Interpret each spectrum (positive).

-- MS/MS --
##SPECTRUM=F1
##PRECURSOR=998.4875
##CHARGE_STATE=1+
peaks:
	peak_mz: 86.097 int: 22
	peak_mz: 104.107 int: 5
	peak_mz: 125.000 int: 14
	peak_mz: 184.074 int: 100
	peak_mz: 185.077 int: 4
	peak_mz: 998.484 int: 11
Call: Low-mass fragments fit 104.107 C5H14NO+, 86.097 C5H12N+. Retention time: 10.4 min.

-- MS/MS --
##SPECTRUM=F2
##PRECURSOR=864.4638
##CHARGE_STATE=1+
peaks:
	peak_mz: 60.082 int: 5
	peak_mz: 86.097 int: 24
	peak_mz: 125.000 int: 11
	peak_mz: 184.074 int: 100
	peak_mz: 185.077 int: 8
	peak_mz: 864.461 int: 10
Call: Low-mass fragments fit 86.097 C5H12N+, 60.082 C3H10N+. Retention time: 10.5 min.

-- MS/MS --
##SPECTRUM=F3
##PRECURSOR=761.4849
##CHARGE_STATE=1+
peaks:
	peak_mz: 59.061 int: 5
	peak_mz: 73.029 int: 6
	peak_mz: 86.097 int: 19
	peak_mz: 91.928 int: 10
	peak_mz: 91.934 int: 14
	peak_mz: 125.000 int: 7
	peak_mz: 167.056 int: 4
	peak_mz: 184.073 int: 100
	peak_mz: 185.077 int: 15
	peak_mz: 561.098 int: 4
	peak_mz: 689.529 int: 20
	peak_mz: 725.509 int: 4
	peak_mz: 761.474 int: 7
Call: Low-mass fragments fit 86.097 C5H12N+, 73.029 C3H5O2+, 59.061 C2H7N2+. Retention time: 10.5 min.

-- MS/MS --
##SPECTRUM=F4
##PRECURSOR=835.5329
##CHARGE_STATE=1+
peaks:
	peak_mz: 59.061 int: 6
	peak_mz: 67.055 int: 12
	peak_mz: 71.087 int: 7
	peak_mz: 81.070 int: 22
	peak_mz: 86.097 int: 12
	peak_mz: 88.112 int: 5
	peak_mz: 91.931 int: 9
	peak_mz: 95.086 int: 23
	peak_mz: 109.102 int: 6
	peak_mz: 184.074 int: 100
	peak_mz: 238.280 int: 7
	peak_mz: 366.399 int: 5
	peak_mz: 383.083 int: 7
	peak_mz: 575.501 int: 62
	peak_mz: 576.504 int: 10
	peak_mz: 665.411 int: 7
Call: Low-mass fragments fit 109.102 C8H13+, 95.086 C7H11+, 88.112 C5H14N+, 86.097 C5H12N+, 81.070 C6H9+, 71.087 C5H11+, 67.055 C5H7+, 59.061 C2H7N2+. Retention time: 10.5 min.

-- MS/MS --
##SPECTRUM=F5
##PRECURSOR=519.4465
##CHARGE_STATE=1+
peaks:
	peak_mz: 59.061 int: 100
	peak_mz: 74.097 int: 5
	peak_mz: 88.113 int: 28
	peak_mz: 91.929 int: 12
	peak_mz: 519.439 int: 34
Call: Low-mass fragments fit 88.113 C5H14N+, 59.061 C2H7N2+. Retention time: 10.6 min.

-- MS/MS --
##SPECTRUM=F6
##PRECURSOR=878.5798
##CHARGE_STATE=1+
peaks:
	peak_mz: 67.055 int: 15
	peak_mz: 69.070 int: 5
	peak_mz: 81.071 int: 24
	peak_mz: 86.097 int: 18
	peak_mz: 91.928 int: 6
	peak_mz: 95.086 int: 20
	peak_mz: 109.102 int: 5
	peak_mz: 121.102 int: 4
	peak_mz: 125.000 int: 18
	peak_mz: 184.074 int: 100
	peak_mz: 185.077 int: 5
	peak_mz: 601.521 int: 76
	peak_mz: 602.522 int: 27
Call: Ion formula probably C45H85NO13P+. Retention time: 10.6 min.
Assigned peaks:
  601.521 = C39H69O4+
  125.000 = C2H6O4P+
  121.102 = C9H13+
  109.102 = C8H13+
  95.086 = C7H11+
  81.071 = C6H9+
  69.070 = C5H9+
  67.055 = C5H7+

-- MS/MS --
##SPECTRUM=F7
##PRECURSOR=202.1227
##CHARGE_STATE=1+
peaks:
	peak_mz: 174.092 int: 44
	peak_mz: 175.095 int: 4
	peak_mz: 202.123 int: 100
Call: Tentatively 6-ethoxy-2,4-dimethylquinoline, CCOc1ccc2nc(C)cc(C)c2c1 (C13H15NO, [M+H]+). Retention time: 10.6 min.
Chance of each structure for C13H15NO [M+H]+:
  66% 6-ethoxy-2,4-dimethylquinoline, CCOc1ccc2nc(C)cc(C)c2c1
  34% none of these
Assigned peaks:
  202.123 = C13H16NO+ precursor
  174.092 = C11H12NO+ (loss of C2H4)

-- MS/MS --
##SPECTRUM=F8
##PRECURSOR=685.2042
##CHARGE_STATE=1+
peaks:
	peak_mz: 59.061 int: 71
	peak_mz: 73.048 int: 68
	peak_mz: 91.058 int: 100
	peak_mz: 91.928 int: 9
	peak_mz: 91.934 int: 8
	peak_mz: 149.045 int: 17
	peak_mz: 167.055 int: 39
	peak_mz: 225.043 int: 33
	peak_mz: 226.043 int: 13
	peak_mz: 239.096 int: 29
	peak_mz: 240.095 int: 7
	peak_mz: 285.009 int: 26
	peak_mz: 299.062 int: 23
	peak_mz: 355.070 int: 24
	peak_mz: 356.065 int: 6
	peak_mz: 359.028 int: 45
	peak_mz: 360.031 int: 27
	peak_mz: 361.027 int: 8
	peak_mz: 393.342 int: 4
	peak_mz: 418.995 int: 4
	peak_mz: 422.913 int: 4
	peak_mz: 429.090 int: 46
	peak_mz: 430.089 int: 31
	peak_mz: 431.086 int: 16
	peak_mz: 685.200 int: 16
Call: Likely siloxane background ion. Retention time: 10.8 min.

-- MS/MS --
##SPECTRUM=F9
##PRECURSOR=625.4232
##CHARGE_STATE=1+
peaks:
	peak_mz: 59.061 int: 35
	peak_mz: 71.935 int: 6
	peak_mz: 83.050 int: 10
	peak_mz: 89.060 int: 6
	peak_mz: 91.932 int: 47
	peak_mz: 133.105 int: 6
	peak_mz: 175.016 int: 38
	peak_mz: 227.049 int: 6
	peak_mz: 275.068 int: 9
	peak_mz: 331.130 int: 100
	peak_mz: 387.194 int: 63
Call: Low-mass fragments fit 89.060 C4H9O2+, 59.061 C2H7N2+. Retention time: 10.8 min.

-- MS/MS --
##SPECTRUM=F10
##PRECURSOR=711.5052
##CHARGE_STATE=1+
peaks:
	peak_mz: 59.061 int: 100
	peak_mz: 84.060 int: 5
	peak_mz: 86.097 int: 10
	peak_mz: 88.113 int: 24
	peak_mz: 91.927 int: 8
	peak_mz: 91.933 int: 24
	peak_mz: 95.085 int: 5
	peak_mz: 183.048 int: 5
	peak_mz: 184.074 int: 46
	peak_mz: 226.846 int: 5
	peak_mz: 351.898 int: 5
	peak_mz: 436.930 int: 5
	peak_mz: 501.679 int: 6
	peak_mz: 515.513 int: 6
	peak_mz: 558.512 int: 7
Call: Low-mass fragments fit 88.113 C5H14N+, 86.097 C5H12N+, 59.061 C2H7N2+. Retention time: 10.8 min.

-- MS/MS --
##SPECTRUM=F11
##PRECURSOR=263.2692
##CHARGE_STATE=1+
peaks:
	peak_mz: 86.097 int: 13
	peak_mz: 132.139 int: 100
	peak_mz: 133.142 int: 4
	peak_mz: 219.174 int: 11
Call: Ion formula probably C14H35N2O2+. Retention time: 10.9 min.
Assigned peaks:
  132.139 = C7H18NO+
  86.097 = C5H12N+

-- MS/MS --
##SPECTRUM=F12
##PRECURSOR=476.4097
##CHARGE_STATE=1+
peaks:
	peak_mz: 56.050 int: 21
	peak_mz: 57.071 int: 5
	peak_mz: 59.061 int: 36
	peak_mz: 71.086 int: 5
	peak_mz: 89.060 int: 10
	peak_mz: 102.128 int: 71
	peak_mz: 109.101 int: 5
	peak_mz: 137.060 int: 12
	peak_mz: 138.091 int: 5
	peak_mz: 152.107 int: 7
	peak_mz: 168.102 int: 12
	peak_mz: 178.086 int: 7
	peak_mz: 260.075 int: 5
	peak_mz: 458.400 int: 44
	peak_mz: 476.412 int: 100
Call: Tentatively CCCCCCNC(=O)CCC(C)C1CCC2C3C(O)CC4CC(O)CCC4(C)C3CCC12C or a related isomer (C30H53NO3, [M+H]+). Retention time: 11.0 min.
Chance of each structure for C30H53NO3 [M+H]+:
  29% CCCCCCNC(=O)CCC(C)C1CCC2C3C(O)CC4CC(O)CCC4(C)C3CCC12C
  5% CCCCCCNC(=O)CCC(C)C1CCC2C3CC(O)C4CC(O)CCC4(C)C3CCC12C (in silico)
  66% none of these
Assigned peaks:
  476.412 = C30H54NO3+ precursor
  458.400 = C30H52NO2+ (loss of H2O)
  178.086 = C10H12NO2+
  168.102 = C9H14NO2+
  152.107 = C9H14NO+
  138.091 = C8H12NO+
  137.060 = C8H9O2+
  109.101 = C8H13+
  102.128 = C6H16N+
  71.086 = C5H11+
  57.071 = C4H9+
  56.050 = C3H6N+

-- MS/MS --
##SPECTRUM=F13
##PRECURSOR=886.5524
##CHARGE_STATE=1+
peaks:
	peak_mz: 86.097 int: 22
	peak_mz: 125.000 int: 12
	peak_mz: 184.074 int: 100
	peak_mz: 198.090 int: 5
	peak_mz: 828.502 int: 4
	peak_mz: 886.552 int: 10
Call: Ion formula probably C48H82NNaO10P+. This ion alone may not settle the call. Retention time: 11.0 min.
Assigned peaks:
  886.552 = C48H82NNaO10P+ precursor
  86.097 = C5H12N+

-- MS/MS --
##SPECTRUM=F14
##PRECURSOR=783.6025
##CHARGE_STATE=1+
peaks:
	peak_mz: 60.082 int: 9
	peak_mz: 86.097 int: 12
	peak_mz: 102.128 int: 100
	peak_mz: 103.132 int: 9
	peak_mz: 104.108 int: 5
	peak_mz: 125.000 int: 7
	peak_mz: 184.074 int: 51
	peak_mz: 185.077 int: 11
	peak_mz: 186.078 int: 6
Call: A weak lead: SM 39:4;O3, C44H83N2O7P, [M+H]+. Retention time: 11.1 min.
Assigned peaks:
  125.000 = C2H6O4P+
  104.108 = C5H14NO+
  102.128 = C6H16N+
  86.097 = C5H12N+
  60.082 = C3H10N+

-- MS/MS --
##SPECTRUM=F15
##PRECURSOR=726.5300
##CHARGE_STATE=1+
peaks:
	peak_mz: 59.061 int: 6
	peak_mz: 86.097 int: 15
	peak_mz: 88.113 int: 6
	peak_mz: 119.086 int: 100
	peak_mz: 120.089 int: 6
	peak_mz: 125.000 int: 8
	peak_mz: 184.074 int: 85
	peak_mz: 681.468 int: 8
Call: Low-mass fragments fit 119.086 C9H11+, 88.113 C5H14N+, 86.097 C5H12N+, 59.061 C2H7N2+. Retention time: 11.1 min.

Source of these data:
Source: Homo sapiens
MS platform: Q-Exactive
Preparation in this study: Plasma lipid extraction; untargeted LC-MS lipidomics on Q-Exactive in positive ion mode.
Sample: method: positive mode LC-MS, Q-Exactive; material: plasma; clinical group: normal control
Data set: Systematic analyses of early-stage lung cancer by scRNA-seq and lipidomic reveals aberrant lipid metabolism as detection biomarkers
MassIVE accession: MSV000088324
